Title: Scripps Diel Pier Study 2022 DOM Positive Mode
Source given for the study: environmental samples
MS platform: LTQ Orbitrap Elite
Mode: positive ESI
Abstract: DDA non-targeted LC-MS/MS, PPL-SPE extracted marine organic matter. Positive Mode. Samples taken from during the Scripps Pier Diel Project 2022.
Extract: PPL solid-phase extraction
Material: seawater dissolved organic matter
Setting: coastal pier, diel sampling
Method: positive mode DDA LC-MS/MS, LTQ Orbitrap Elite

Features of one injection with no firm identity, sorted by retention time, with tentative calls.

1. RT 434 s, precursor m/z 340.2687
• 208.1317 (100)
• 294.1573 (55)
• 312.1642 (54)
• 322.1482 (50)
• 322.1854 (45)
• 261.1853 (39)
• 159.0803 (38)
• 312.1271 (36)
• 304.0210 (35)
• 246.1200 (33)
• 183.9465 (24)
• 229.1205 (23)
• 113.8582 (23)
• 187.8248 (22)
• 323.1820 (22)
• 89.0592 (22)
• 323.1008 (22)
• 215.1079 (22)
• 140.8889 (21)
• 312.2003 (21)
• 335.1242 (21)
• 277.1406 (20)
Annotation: Small ions: 89.0592 C4H9O2+. No confident formula. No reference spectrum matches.

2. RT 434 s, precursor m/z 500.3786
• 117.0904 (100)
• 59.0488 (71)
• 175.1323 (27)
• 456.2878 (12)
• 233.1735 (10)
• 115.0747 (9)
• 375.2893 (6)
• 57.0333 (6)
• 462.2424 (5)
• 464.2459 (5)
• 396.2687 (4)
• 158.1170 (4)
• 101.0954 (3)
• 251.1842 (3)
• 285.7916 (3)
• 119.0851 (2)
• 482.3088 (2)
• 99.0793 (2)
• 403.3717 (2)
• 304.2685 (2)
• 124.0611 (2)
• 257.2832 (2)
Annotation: [M+NH4]+ of C24H50O9; best candidate, uncertain: PPG (8), CC(O)COC(C)COC(C)COC(C)COC(C)COC(C)COC(C)COC(C)CO. Class: Organooxygen compounds. Estimated probability 0.70.
Ranked candidates for C24H50O9 [M+NH4]+: PPG (8), CC(O)COC(C)COC(C)COC(C)COC(C)COC(C)COC(C)COC(C)CO 0.70; CC(O)COC(C)COC(C)COC(C)COCC(C)OCC(C)OCC(C)OCC(C)O 0.06; none of these 0.24
Peak formulas, by exact mass: 233.1735 C12H25O4+; 175.1323 C9H19O3+; 158.1170 C8H16NO2+; 117.0904 C6H13O2+; 115.0747 C6H11O2+; 59.0488 C3H7O+; 57.0333 C3H5O+

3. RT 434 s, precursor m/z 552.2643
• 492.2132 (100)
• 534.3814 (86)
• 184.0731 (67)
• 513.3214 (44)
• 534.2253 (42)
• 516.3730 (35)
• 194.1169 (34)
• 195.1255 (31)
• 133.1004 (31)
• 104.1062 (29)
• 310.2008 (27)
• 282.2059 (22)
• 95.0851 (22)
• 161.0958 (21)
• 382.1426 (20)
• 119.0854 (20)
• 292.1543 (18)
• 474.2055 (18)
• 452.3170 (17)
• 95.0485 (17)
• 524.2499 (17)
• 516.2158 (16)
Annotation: Small ions: 133.1004 C10H13+, 119.0854 C9H11+, 104.1062 C5H14NO+, 95.0851 C7H11+. No confident formula. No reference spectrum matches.
